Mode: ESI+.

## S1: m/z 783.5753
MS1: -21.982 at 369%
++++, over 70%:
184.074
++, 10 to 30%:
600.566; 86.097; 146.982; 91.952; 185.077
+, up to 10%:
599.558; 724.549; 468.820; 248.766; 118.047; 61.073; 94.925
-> Tentative composition C42H82NNaO8P+. The selected precursor is its M+1 isotope peak. Estimated probability 0.81. Elutes at 12.7 min. Energy setting: 27.5.

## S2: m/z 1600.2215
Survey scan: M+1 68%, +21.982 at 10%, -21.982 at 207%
++++, over 70%:
184.074 [C5H15NO4P+]
++, 10 to 30%:
146.982; 627.534; 628.538; 752.530; 811.604
+, up to 10%:
810.599; 751.527; 812.610; 605.553; 629.541; 606.555; 753.533; 198.090 [C6H17NO4P+]; 788.620; 125.000; 607.558
-> Tentative composition C90H173N2O16P2+. Elutes at 12.7 min. Energy setting: 27.5.

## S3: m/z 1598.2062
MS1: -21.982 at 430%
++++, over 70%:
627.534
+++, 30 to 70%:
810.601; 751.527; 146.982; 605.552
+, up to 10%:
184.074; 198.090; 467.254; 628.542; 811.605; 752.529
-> Tentative composition C88H172N2NaO16P2+. Another ion of the same compound would help confirm this. Some main peaks are unassigned, so the spectrum may be mixed. Elutes at 12.8 min. Energy setting: 27.5.

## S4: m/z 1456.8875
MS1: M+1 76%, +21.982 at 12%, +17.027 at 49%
++++, over 70%:
204.087 [C8H14NO5+]; 264.269 [C18H34N+]
+++, 30 to 70%:
186.077 [C8H12NO4+]
++, 10 to 30%:
126.055 [C6H8NO2+]; 144.066 [C6H10NO3+]; 138.055 [C7H8NO2+]; 290.088 [C11H16NO8+]; 604.604
+, up to 10%:
168.066 [C8H10NO3+]; 282.279 [C18H36NO+]; 252.270 [C17H34N+]; 586.597; 766.652; 308.098; 366.139; 197.046; 264.240; 108.045
-> Likely formula C71H129N3O27 ([M+H]+, ion C71H130N3O27+). Class: Sphingolipids. Estimated probability 0.88. Elutes at 12.8 min. Energy setting: 27.5.
Chance of each structure for C71H129N3O27 [M+H]+: CCCCCCCCCCCCCC=CC(O)C(COC1OC(CO)C(OC2OC(CO)C(OC3OC(CO)C(O)C(O)C3NC(C)=O)C(OC3(C(=O)O)CC(O)C(NC(=O)CO)C(C(O)C(O)CO)O3)C2O)C(O)C1O)NC(=O)CCCCCCCCCCCCCCCCCCCCC: 46%; none of these: 54%

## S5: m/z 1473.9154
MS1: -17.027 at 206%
++++, over 70%:
204.087 [C8H14NO5+]
+++, 30 to 70%:
264.269 [C18H34N+]; 186.077 [C8H12NO4+]
++, 10 to 30%:
126.055 [C6H8NO2+]; 144.066 [C6H10NO3+]; 604.603; 138.055 [C7H8NO2+]; 290.087 [C11H16NO8+]
+, up to 10%:
168.066 [C8H10NO3+]; 282.280 [C18H36NO+]; 366.140; 766.644; 586.593; 252.268; 308.098; 340.360; 127.039; 1050.498
-> Tentative composition C71H133N4O27+. Estimated probability 0.57. Elutes at 12.8 min. Energy setting: 27.5.

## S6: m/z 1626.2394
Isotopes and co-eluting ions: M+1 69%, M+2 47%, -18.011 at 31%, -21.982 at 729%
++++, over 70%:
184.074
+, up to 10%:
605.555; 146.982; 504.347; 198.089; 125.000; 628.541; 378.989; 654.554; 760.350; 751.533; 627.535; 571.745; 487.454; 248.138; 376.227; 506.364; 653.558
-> Probably PC 37:1, C45H88NO8P, as [2M+Na]+. Another ion of the same compound would help confirm this. Estimated probability 0.85. Elutes at 12.8 min. Energy setting: 27.5.

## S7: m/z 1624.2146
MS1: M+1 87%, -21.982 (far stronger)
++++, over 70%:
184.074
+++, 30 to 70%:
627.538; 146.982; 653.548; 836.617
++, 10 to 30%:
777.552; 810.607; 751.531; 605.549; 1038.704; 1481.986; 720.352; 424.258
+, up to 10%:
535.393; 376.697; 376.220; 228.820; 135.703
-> Tentative composition C92H173N2O16P2+. Another ion of the same compound would help confirm this. Some main peaks are unassigned, so the spectrum may be mixed. Elutes at 12.8 min. Energy setting: 27.5.

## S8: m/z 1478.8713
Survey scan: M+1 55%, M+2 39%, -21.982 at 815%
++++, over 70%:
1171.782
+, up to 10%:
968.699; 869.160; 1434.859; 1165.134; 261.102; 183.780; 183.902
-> Likely formula C71H129N3O27 ([M+Na]+, ion C71H129N3NaO27+). This scan alone may not settle the call. Estimated probability 0.78. Elutes at 12.8 min. Energy setting: 27.5.
Chance of each structure for C71H129N3O27 [M+Na]+: CCCCCCCCCCCCCC=CC(O)C(COC1OC(CO)C(OC2OC(CO)C(OC3OC(CO)C(O)C(O)C3NC(C)=O)C(OC3(C(=O)O)CC(O)C(NC(=O)CO)C(C(O)C(O)CO)O3)C2O)C(O)C1O)NC(=O)CCCCCCCCCCCCCCCCCCCCC: 33%; none of these: 67%

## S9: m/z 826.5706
++++, over 70%:
184.074
+, up to 10%:
86.097 [C5H12N+]; 162.956 [C2H5KO4P+]
-> Tentatively the lipid PC 36:1 (C44H86NO8P, [M+K]+). Another ion of the same compound would help confirm this. Estimated probability 0.64. The spectrum may be mixed. Elutes at 12.8 min. Energy setting: 27.5.

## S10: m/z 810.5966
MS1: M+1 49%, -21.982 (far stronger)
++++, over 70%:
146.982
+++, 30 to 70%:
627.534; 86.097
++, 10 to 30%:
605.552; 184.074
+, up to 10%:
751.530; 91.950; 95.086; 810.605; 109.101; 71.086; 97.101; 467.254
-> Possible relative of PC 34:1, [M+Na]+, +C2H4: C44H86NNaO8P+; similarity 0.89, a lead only. By mass alone: 86.097 C5H12N+. Elutes at 12.9 min. Energy setting: 27.5.

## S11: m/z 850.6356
++++, over 70%:
184.074 [C5H15NO4P+]
+, up to 10%:
86.097; 91.950
-> Tentative composition C49H89NO8P+. Elutes at 12.9 min. Energy setting: 27.5.

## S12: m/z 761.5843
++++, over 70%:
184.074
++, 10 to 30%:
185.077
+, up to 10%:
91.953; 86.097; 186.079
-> Probably PC 34:1, C42H82NO8P, as [M+H]+. The selected precursor is its M+1 isotope peak. Estimated probability 0.87. Elutes at 12.9 min. Energy setting: 27.5.

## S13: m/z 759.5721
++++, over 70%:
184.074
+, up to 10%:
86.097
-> Probably PC 34:2, C42H80NO8P, as [M+H]+. The selected precursor is its M+1 isotope peak. Estimated probability 0.86. The spectrum may be mixed. Elutes at 12.9 min. Energy setting: 27.5.

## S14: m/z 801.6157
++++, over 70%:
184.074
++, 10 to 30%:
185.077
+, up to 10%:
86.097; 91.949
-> Tentative composition C45H87NO8P+. Elutes at 12.9 min. Energy setting: 27.5.

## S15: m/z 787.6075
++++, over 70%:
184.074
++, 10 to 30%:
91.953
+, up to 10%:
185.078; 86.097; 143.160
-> Tentative composition C44H85NO8P+. The selected precursor is its M+1 isotope peak. Estimated probability 0.71. Elutes at 13.0 min. Energy setting: 27.5.

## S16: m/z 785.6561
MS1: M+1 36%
++++, over 70%:
184.074 [C5H15NO4P+]
+, up to 10%:
86.097 [C5H12N+]
-> Probably SM 40:2;O2, C45H89N2O6P, as [M+H]+. Estimated probability 0.89. Elutes at 13.0 min. Energy setting: 27.5.

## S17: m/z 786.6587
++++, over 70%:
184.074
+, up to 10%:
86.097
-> Probably SM 40:2;O2, C45H89N2O6P, as [M+H]+. The selected precursor is its M+1 isotope peak. Estimated probability 0.83. The spectrum may be mixed. Elutes at 13.0 min. Energy setting: 27.5.

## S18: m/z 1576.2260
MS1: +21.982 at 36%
++++, over 70%:
184.074 [C5H15NO4P+]
+, up to 10%:
788.617; 125.000
-> Lipid PC 36:1 (C44H86NO8P, [2M+H]+); chains and positions are not fixed. Another ion of the same compound would help confirm this. Estimated probability 0.91. Elutes at 13.0 min. Energy setting: 27.5.

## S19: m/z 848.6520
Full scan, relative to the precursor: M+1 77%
++++, over 70%:
184.074 [C5H15NO4P+]
++, 10 to 30%:
91.953
+, up to 10%:
146.983; 86.097 [C5H12N+]; 665.550; 91.947; 507.152
-> Likely formula C50H90NO7P ([M+H]+, ion C50H91NO7P+). Estimated probability 0.83. Elutes at 13.1 min. Energy setting: 27.5.

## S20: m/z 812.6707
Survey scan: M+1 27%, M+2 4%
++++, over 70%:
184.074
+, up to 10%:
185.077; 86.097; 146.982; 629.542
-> Probably SM 42:3;O2, C47H91N2O6P, as [M+H]+. The selected precursor is its M+1 isotope peak. Estimated probability 0.89. Elutes at 13.1 min. Energy setting: 27.5.

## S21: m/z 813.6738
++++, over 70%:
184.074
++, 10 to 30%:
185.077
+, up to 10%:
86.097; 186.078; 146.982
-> Tentatively the lipid SM 42:3;O2 (C47H91N2O6P, [M+H]+). The selected precursor is its M+2 isotope peak. Estimated probability 0.61. The spectrum may be mixed. Elutes at 13.1 min. Energy setting: 27.5.

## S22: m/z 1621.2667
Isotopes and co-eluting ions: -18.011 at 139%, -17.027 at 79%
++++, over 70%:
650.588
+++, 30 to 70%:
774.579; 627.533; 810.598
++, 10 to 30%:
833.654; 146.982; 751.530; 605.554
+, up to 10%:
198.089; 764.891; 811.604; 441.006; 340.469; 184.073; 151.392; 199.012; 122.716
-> Tentative composition C90H180N3O16P2+. Another ion of the same compound would help confirm this. Some main peaks are unassigned, so the spectrum may be mixed. Elutes at 13.1 min. Energy setting: 27.5.

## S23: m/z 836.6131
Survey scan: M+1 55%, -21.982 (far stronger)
++++, over 70%:
146.982 [C2H5NaO4P+]
+++, 30 to 70%:
653.549; 184.074; 86.097 [C5H12N+]
++, 10 to 30%:
631.568; 777.544 [C43H79NaO8P+]
+, up to 10%:
91.951; 836.616 [C46H88NNaO8P+ (precursor)]; 95.086 [C7H11+]; 81.070; 97.101; 493.267; 71.073; 83.086
-> Likely formula C46H88NO8P ([M+Na]+, ion C46H88NNaO8P+). Class: Glycerophospholipids. Estimated probability 0.86. Elutes at 13.2 min. Energy setting: 27.5.

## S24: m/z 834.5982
++++, over 70%:
651.600
+++, 30 to 70%:
146.982 [C2H5NaO4P+]; 184.074; 86.097 [C5H12N+]; 775.586
++, 10 to 30%:
650.590
+, up to 10%:
611.596; 91.948; 629.554; 87.100; 341.307; 91.954; 71.073; 188.009
-> Probably PC 38:3, C46H86NO8P, as [M+Na]+. Another ion of the same compound would help confirm this. Estimated probability 0.79. The spectrum may be mixed. Elutes at 13.2 min. Energy setting: 27.5.

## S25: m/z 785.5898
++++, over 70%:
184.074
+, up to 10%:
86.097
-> Tentative composition C42H84NNaO8P+. The selected precursor is its M+1 isotope peak. Estimated probability 0.68. The spectrum may be mixed. Elutes at 13.2 min. Energy setting: 27.5.

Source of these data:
Source: Mus musculus
Mass spectrometer: Thermo Q Exactive Orbitrap
Study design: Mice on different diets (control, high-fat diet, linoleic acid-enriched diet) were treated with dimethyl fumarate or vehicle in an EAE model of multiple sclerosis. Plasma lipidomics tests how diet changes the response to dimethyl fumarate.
Treatment: dimethyl fumarate
Material: blood plasma
Medium: linoleic acid-enriched diet
Sample: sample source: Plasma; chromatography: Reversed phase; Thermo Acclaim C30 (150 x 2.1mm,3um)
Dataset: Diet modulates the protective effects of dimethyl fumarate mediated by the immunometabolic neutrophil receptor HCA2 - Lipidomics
